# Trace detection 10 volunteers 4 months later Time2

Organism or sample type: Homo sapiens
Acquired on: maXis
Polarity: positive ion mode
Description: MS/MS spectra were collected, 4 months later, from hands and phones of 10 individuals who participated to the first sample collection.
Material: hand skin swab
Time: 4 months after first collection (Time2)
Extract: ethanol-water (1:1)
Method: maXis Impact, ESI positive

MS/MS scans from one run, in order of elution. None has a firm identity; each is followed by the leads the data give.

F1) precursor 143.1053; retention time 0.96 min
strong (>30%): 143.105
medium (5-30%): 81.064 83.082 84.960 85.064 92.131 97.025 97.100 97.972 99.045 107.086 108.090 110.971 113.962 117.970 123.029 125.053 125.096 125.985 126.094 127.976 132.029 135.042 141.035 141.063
Best ion formula, uncertain: C8H15O2+.

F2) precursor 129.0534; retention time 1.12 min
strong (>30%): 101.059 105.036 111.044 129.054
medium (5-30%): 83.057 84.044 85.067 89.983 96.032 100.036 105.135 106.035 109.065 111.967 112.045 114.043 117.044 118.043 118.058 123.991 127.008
Best ion formula, uncertain: C6H9O3+.

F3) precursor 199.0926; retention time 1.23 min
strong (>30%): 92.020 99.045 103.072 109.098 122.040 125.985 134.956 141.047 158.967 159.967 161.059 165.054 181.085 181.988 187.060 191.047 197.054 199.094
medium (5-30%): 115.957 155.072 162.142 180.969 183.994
Best ion formula, uncertain: C8H16NaO4+. Another ion of the same compound would help confirm this. Some main peaks are unassigned, so the spectrum may be mixed.

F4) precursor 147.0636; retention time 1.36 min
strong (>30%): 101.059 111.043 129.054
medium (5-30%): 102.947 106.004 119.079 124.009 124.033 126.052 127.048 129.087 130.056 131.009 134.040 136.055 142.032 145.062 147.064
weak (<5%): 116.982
Best ion formula, uncertain: C6H11O4+.
Possible structures for C6H10O4 [M+H]+ (probability): 0.13 adipic acid, O=C(O)CCCCC(=O)O; 0.87 not listed
Fragment ions: 101.059: C5H9O2+; 111.043: C6H7O2+; 129.054: C6H9O3+; 147.064: C6H11O4+ precursor

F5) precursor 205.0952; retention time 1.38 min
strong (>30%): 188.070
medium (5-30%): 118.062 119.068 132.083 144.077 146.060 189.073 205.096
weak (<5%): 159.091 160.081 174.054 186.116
Likely Tryptophan, NC(Cc1c[nH]c2ccccc12)C(=O)O (C11H12N2O2, [M+H]+). Class: Indoles and derivatives.
Possible structures for C11H12N2O2 [M+H]+ (probability): 0.87 Tryptophan, NC(Cc1c[nH]c2ccccc12)C(=O)O; 0.13 not listed
Fragment ions: 146.060: C9H8NO+; 159.091: C10H11N2+ tryptophan immonium; 174.054: C10H8NO2+; 188.070: C11H10NO2+; 205.096: C11H13N2O2+ precursor

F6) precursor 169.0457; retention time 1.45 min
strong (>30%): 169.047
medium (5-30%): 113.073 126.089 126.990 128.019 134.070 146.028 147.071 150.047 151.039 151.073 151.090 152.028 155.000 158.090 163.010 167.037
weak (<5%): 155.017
Best ion formula, uncertain: C6H10NaO4+. Another ion of the same compound would help confirm this.

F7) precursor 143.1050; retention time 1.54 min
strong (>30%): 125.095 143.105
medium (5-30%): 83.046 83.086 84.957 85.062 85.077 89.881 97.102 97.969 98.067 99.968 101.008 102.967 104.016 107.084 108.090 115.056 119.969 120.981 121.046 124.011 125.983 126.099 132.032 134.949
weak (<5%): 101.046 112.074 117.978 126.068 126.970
Best ion formula, uncertain: C8H15O2+.

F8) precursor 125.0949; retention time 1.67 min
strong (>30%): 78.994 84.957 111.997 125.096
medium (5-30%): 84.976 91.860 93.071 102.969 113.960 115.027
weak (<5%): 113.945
Best ion formula, uncertain: C8H13O+. A better scan would help confirm this. Some main peaks are unassigned, so the spectrum may be mixed.

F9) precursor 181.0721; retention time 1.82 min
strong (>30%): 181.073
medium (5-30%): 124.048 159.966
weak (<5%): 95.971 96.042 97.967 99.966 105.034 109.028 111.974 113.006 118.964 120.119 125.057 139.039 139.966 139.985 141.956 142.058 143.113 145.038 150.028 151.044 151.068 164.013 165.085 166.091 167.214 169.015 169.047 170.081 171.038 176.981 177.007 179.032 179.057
Best ion formula, uncertain: C7H9N4O2+. A better scan would help confirm this.

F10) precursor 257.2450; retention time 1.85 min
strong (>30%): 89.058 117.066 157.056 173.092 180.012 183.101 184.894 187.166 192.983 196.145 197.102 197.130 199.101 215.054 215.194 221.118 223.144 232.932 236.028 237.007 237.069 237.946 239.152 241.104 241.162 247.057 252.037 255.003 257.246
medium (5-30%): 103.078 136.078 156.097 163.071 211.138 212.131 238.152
Best ion formula, uncertain: C16H33O2+. A better scan would help confirm this. Some main peaks are unassigned, so the spectrum may be mixed.

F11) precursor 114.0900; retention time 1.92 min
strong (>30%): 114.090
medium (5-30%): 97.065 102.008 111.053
Best ion formula, uncertain: C6H12NO+. A better scan would help confirm this.

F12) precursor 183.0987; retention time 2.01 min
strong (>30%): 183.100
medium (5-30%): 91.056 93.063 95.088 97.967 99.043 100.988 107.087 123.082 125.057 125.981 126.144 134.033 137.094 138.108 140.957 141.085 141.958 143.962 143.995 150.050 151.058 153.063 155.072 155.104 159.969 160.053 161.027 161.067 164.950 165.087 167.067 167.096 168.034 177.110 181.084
Best ion formula, uncertain: C10H15O3+. A better scan would help confirm this. Some main peaks are unassigned, so the spectrum may be mixed.

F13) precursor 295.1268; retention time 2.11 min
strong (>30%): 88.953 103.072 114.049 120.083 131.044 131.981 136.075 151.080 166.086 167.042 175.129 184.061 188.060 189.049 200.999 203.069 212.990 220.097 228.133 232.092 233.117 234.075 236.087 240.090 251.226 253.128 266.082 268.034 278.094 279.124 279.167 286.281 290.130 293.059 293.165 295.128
Best ion formula, uncertain: C14H19N2O5+. A better scan would help confirm this. Some main peaks are unassigned, so the spectrum may be mixed.

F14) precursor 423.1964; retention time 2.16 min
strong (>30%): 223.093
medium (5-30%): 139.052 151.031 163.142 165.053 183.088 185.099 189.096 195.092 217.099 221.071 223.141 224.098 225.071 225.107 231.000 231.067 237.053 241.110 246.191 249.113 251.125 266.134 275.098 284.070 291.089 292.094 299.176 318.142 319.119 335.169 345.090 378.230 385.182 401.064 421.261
Best ion formula, uncertain: C20H32NaO8+. The call may need more than this one scan.
Fragment ions: 183.088: C6H15O6+; 223.093: C10H16NaO4+; 225.107: C10H18NaO4+; 231.067: C13H11O4+; 249.113: C14H17O4+

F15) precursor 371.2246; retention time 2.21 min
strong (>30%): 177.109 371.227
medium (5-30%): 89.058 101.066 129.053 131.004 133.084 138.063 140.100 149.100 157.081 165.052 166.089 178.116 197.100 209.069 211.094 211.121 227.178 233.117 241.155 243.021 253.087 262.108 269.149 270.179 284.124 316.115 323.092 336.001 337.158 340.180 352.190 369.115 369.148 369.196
Ion formula C16H35O9+; adduct and structure open. A better scan would help confirm this. Some main peaks are unassigned, so the spectrum may be mixed.
